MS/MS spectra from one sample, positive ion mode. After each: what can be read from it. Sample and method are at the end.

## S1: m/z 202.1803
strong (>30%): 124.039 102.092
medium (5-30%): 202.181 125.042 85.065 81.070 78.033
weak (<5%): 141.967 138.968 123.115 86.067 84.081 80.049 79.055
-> Tentative composition C11H24NO2+. Some main peaks are unassigned, so the spectrum may be mixed. tR 0.3 min.

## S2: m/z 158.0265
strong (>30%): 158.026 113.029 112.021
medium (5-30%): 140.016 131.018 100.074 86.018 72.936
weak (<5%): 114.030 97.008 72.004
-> Likely Cc1ncsc1CC(=O)O (C6H7NO2S, [M+H]+). Estimated probability 0.73. tR 0.6 min.
Structure candidates for C6H7NO2S [M+H]+, most likely first: Cc1ncsc1CC(=O)O: 73%; not listed: 27%
Peaks: 158.026: C6H8NO2S+ (precursor); 140.016: C6H6NOS+ loss of H2O; 112.021: C5H6NS+ loss of CH2O2

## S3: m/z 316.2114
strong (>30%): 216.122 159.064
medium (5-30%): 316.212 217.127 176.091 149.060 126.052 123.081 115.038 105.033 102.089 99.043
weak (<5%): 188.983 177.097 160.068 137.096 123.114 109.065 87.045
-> [M+H]+ of C16H29NO5; best candidate, uncertain: COC(=O)CCC(=O)OCCN1C(C)(C)CC(O)CC1(C)C. Estimated probability 0.51. tR 1.2 min.
Structure candidates for C16H29NO5 [M+H]+, most likely first: COC(=O)CCC(=O)OCCN1C(C)(C)CC(O)CC1(C)C: 51%; C=C(CC(=O)OC)OOCCN1C(C)(C)CC(O)CC1(C)C: 6%; COC(=O)CCC(=O)OCCN1C(C)(C)CCC(O)C1(C)C: 3%; not listed: 40%
Peaks: 316.212: C16H30NO5+ (precursor); 216.122: C10H18NO4+ loss of C6H12O; 176.091: C7H14NO4+ loss of C9H16O; 159.064: C7H11O4+ loss of C9H19NO; 149.060: C9H9O2+ loss of C7H21NO3; 123.081: C8H11O+ loss of C8H19NO4; 115.038: C5H7O3+; 109.065: C7H9O+; 105.033: C7H5O+; 99.043: C5H7O2+

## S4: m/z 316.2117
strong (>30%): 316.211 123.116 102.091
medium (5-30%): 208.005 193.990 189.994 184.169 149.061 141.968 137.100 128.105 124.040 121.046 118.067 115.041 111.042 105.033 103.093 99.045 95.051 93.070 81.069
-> Tentative composition C16H30NO5+. This scan alone may not settle the call. Estimated probability 0.84. tR 2.1 min.
Peaks: 316.211: C16H30NO5+ (precursor); 184.169: C11H22NO+ loss of C5H8O4; 123.116: C9H15+ loss of C7H15NO5; 105.033: C7H5O+; 93.070: C7H9+; 81.069: C6H9+

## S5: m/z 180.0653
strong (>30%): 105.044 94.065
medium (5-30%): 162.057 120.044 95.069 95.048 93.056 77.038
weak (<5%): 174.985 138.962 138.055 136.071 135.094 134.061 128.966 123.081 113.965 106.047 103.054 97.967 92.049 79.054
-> Likely 4-Acetamidobenzoic acid, CC(=O)Nc1ccc(C(=O)O)cc1 (C9H9NO3, [M+H]+). Likely class: Benzene and substituted derivatives. Estimated probability 0.83. tR 2.2 min.
Structure candidates for C9H9NO3 [M+H]+, most likely first: 4-Acetamidobenzoic acid, CC(=O)Nc1ccc(C(=O)O)cc1: 83%; not listed: 17%
Peaks: 120.044: C7H6NO+ loss of C2H4O2; 95.048: C6H7O+ loss of C3H3NO2; 94.065: C6H8N+ loss of C3H2O3; 77.038: C6H5+ phenyl

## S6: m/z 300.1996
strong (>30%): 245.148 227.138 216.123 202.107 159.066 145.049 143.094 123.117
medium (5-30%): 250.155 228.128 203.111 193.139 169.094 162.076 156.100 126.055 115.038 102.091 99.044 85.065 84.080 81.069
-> Tentative composition C12H30NO7+. The call may need more than this one scan. Estimated probability 0.61. tR 2.5 min.
Peaks: 216.123: C10H18NO4+ loss of C2H12O3; 202.107: C9H16NO4+ loss of C3H14O3; 162.076: C6H12NO4+ loss of C6H18O3; 159.066: C7H11O4+ loss of C5H19NO3; 145.049: C6H9O4+ loss of C6H21NO3; 123.117: C9H15+ loss of C3H15NO7; 115.038: C5H7O3+ loss of C7H23NO4; 99.044: C5H7O2+; 85.065: C5H9O+; 81.069: C6H9+

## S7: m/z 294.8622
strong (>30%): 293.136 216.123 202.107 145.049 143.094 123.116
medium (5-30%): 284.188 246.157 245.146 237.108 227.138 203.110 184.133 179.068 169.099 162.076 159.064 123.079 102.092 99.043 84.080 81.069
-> Low-mass fragments fit 84.080 C5H10N+, 81.069 C6H9+. Commonly read as 84.080 (lysine or pipecolate immonium), though other structures fit. tR 2.7 min.

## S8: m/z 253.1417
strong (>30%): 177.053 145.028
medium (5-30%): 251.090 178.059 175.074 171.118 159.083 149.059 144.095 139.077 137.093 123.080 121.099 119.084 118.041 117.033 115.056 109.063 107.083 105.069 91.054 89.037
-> Tentative composition C14H21O4+. The call may need more than this one scan. Some main peaks are unassigned, so the spectrum may be mixed. tR 2.7 min.

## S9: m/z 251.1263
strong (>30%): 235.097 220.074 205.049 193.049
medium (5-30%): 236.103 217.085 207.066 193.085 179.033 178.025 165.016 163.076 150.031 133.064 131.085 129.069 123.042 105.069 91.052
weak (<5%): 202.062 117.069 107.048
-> Tentative composition C14H19O4+. This scan alone may not settle the call. Estimated probability 0.79. tR 2.8 min.
Structure candidates for C14H18O4 [M+H]+, most likely first: CCC=C(C)C(=O)C(C)c1cc(O)c(C)c(=O)o1 (in silico): 9%; CC(=O)C=C(C)CC(C)c1cc(O)c(C)c(=O)o1 (in silico): 4%; not listed: 87%
Peaks: 235.097: C13H15O4+ loss of CH4; 217.085: C13H13O3+ loss of CH6O; 193.085: C11H13O3+ loss of C3H6O; 193.049: C10H9O4+ loss of C4H10; 179.033: C9H7O4+ loss of C5H12; 165.016: C8H5O4+ loss of C6H14; 163.076: C10H11O2+ loss of C4H8O2; 133.064: C9H9O+ loss of C5H10O3; 131.085: C10H11+ loss of C4H8O4; 129.069: C10H9+ loss of C4H10O4; 117.069: C9H9+ loss of C5H10O4; 107.048: C7H7O+ loss of C7H12O3; 105.069: C8H9+ loss of C6H10O4

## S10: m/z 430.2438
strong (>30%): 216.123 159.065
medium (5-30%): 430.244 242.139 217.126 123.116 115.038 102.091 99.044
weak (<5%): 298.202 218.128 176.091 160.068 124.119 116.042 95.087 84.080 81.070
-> Likely COC(=O)CCC(=O)OCCN1C(C)(C)CC(OC(=O)CCC(=O)OC)CC1(C)C (C21H35NO8, [M+H]+). Likely class: Carboxylic acids and derivatives. Estimated probability 0.78. tR 3.0 min.
Structure candidates for C21H35NO8 [M+H]+, most likely first: COC(=O)CCC(=O)OCCN1C(C)(C)CC(OC(=O)CCC(=O)OC)CC1(C)C: 78%; not listed: 22%
Peaks: 430.244: C21H36NO8+ (precursor); 242.139: C12H20NO4+ loss of C9H16O4; 216.123: C10H18NO4+; 159.065: C7H11O4+ (piece *CCOC(=O)CCC(=O)OC); 123.116: C9H15+; 115.038: C5H7O3+ (piece *C(=O)CCC(=O)OC); 102.091: C5H12NO+; 99.044: C5H7O2+

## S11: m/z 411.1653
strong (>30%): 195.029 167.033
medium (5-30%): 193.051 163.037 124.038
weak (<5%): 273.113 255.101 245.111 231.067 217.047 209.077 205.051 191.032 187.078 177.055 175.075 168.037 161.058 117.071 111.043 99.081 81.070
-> Tentative composition C20H27O9+. This scan alone may not settle the call. Estimated probability 0.77. tR 3.0 min.
Peaks: 195.029: C9H7O5+; 167.033: C8H7O4+; 163.037: C9H7O3+

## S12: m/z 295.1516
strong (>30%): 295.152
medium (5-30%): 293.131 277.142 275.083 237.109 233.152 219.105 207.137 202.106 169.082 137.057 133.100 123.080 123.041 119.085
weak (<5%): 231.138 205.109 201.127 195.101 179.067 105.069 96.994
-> Mass differences fit C6H10O5 to 133.100. Low-mass fragments fit 119.085 C9H11+, 105.069 C8H9+. Tentative formulas, best first: C14H24NaO5+ 0.09. tR 3.2 min.

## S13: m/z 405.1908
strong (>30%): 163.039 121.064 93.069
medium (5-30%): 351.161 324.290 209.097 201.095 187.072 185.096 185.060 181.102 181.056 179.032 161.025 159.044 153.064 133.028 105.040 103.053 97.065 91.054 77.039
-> Tentative composition C22H29O7+. Estimated probability 0.80. tR 4.0 min.
Peaks: 209.097: C15H13O+ loss of C7H16O6; 185.096: C13H13O+; 185.060: C12H9O2+; 181.102: C14H13+; 179.032: C9H7O4+; 163.039: C9H7O3+; 159.044: C10H7O2+; 133.028: C8H5O2+; 121.064: C8H9O+; 103.053: C8H7+; 97.065: C6H9O+; 93.069: C7H9+; 91.054: C7H7+; 77.039: C6H5+

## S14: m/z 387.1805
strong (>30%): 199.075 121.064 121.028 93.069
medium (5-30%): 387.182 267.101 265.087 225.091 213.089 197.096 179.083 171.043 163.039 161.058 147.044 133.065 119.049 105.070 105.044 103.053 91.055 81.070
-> Likely formula C22H26O6 ([M+H]+, ion C22H27O6+). Estimated probability 0.77. tR 4.3 min.
Peaks: 387.182: C22H27O6+ (precursor); 267.101: C17H15O3+ loss of C5H12O3; 225.091: C15H13O2+ loss of C7H14O4; 213.089: C14H13O2+ loss of C8H14O4; 199.075: C13H11O2+ loss of C9H16O4; 197.096: C14H13O+ loss of C8H14O5; 171.043: C11H7O2+; 163.039: C9H7O3+; 161.058: C10H9O2+; 147.044: C9H7O2+; 133.065: C9H9O+; 121.064: C8H9O+; 121.028: C7H5O2+; 119.049: C8H7O+; 105.070: C8H9+; 103.053: C8H7+; 93.069: C7H9+; 91.055: C7H7+; 81.070: C6H9+

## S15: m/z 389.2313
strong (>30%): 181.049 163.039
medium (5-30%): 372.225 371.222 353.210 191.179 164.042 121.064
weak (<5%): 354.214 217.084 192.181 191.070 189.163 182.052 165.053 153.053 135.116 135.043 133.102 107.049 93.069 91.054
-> Tentatively Mer-NF5003E, CC1CCC2C(C)(C)C(O)CCC2(C)C12Cc1c(O)cc(CO)c(C=O)c1O2 or a related isomer (C23H32O5, [M+H]+). Estimated probability 0.62. tR 4.4 min.
Structure candidates for C23H32O5 [M+H]+, most likely first: Mer-NF5003E, CC1CCC2C(C)(C)C(O)CCC2(C)C12Cc1c(O)cc(CO)c(C=O)c1O2: 36%; Myrothecisin D, CC1CCC2C(=CCC(O)C2(C)C)C1(C)Cc1c(O)cc(CO)c(C=O)c1O: 19%; CC1CCC2C(C)(C)C(O)CCC2(C)C12Cc1c(cc(CO)c(C=O)c1O)O2: 13%; not listed: 32%
Peaks: 371.222: C23H31O4+ loss of H2O; 353.210: C23H29O3+ loss of 2 H2O; 191.179: C14H23+ loss of C9H10O5; 189.163: C14H21+; 181.049: C9H9O4+; 163.039: C9H7O3+; 135.043: C8H7O2+; 121.064: C8H9O+

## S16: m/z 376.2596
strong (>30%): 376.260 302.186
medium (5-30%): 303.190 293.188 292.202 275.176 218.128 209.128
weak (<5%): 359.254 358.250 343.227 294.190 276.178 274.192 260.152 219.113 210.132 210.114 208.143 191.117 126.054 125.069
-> Likely CC(C)(C)C(=O)Nc1cc(NC(=O)C(C)(C)C)cc(NC(=O)C(C)(C)C)c1 (C21H33N3O3, [M+H]+). Likely class: Benzene and substituted derivatives. Estimated probability 0.71. tR 4.4 min.
Structure candidates for C21H33N3O3 [M+H]+, most likely first: CC(C)(C)C(=O)Nc1cc(NC(=O)C(C)(C)C)cc(NC(=O)C(C)(C)C)c1: 71%; not listed: 29%
Peaks: 376.260: C21H34N3O3+ (precursor); 358.250: C21H32N3O2+ loss of H2O; 302.186: C17H24N3O2+ loss of C4H10O; 292.202: C16H26N3O2+ (piece *Nc1cc(NC(=O)C(C)(C)C)cc(NC(=O)C(C)(C)C)c1); 275.176: C16H23N2O2+ (piece *c1cc(NC(=O)C(C)(C)C)cc(NC(=O)C(C)(C)C)c1); 219.113: C12H15N2O2+ loss of C9H19NO; 218.128: C12H16N3O+ loss of C9H18O2; 209.128: C11H17N2O2+ loss of C10H17NO; 208.143: C11H18N3O+ loss of C10H16O2; 126.054: C6H8NO2+; 125.069: C6H9N2O+

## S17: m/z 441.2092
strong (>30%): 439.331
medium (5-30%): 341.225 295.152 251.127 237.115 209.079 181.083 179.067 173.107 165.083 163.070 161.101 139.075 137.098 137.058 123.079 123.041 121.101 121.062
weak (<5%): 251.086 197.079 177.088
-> Tentative composition C20H34NaO9+. This scan alone may not settle the call. Some main peaks are unassigned, so the spectrum may be mixed. tR 4.5 min.

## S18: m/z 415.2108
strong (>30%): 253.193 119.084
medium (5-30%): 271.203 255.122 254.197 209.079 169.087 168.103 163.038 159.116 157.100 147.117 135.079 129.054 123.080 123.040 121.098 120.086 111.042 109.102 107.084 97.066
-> Tentative composition C24H31O6+. Estimated probability 0.78. tR 4.6 min.
Peaks: 271.203: C19H27O+ loss of C5H4O5; 255.122: C13H19O5+ loss of C11H12O; 253.193: C19H25+ loss of C5H6O6; 209.079: C11H13O4+; 163.038: C9H7O3+; 159.116: C12H15+; 157.100: C12H13+; 147.117: C11H15+; 135.079: C9H11O+; 129.054: C6H9O3+; 123.080: C8H11O+; 119.084: C9H11+; 109.102: C8H13+

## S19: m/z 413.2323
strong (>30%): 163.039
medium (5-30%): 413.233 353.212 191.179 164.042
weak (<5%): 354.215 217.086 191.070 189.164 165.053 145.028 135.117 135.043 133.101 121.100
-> Tentatively Stachybotrysin B, CC(=O)OC1CCC2(C)C(CCC(C)C23Cc2c(O)cc(CO)c(C=O)c2O3)C1(C)C or a related isomer (C25H34O6, [M+H-H2O]+). Estimated probability 0.61. tR 4.8 min.
Structure candidates for C25H34O6 [M+H-H2O]+, most likely first: Stachybotrysin B, CC(=O)OC1CCC2(C)C(CCC(C)C23Cc2c(O)cc(CO)c(C=O)c2O3)C1(C)C: 6%; Myrothecisin C, CC(=O)OC1CC=C2C(CCC(C)C2(C)Cc2c(O)cc(CO)c(C=O)c2O)C1(C)C: 5%; not listed: 89%
Peaks: 413.233: C25H33O5+ (precursor); 353.212: C23H29O3+ loss of C2H4O2; 191.179: C14H23+; 163.039: C9H7O3+

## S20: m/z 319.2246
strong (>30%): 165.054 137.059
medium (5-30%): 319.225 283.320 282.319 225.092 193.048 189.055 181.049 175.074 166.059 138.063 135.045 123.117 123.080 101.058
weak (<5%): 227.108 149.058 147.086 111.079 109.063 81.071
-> Tentative composition C20H31O3+. Estimated probability 0.76. tR 5.0 min.
Peaks: 319.225: C20H31O3+ (precursor); 175.074: C11H11O2+ loss of C9H20O; 165.054: C9H9O3+ loss of C11H22; 149.058: C9H9O2+ loss of C11H22O; 123.117: C9H15+ loss of C11H16O3; 123.080: C8H11O+ loss of C12H20O2; 101.058: C5H9O2+; 81.071: C6H9+

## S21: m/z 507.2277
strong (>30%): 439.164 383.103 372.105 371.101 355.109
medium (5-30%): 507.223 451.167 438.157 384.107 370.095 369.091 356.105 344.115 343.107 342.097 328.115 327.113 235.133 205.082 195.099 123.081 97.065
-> Tentative composition C32H31N2O4+. Estimated probability 0.76. tR 5.1 min.
Structure candidates for C32H30N2O4 [M+H]+, most likely first: Asterriquinone, C=CC(C)(C)n1cc(C2=C(O)C(=O)C(c3cn(C(C)(C)C=C)c4ccccc34)=C(O)C2=O)c2ccccc21: 11%; Demethylasterriquinone B1, C=CC(C)(C)c1[nH]c2ccccc2c1C1=C(O)C(=O)C(c2c[nH]c3c(CC=C(C)C)cccc23)=C(O)C1=O: 7%; C=CC(C)(C)n1cc(C2=C(O)C(=O)C(c3cc4ccccc4n3C(C)(C)C=C)=C(O)C2=O)c2ccccc21: 4%; isoARQ, C=CC(C)(C)n1cc(C2=C(O)C(=O)C(c3c(CC=C(C)C)[nH]c4ccccc34)=C(O)C2=O)c2ccccc21: 3%; not listed: 75%
Peaks: 507.223: C32H31N2O4+ (precursor); 451.167: C28H23N2O4+ loss of C4H8; 439.164: C27H23N2O4+ loss of C5H8; 383.103: C23H15N2O4+ loss of C9H16; 371.101: C22H15N2O4+ loss of C10H16; 355.109: C22H15N2O3+ loss of C10H16O; 343.107: C21H15N2O3+ loss of C11H16O; 327.113: C21H15N2O2+ loss of C11H16O2; 235.133: C14H19O3+; 195.099: C11H15O3+; 123.081: C8H11O+; 97.065: C6H9O+

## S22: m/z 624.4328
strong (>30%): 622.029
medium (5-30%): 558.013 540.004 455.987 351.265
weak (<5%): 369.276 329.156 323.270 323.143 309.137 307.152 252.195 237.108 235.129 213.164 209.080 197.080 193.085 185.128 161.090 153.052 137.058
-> Composition C32H58N5O7+; not identified further. This scan alone may not settle the call. Some main peaks are unassigned, so the spectrum may be mixed. tR 5.2 min.

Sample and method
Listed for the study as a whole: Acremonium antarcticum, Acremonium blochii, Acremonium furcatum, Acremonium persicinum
MS platform: impact HD
Study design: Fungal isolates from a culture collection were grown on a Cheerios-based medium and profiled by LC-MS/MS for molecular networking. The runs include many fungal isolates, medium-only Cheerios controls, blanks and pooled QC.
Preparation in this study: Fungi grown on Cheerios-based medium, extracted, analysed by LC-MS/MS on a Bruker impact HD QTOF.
Medium: Cheerios-based medium
Method: LC-MS/MS, Bruker impact HD
Title: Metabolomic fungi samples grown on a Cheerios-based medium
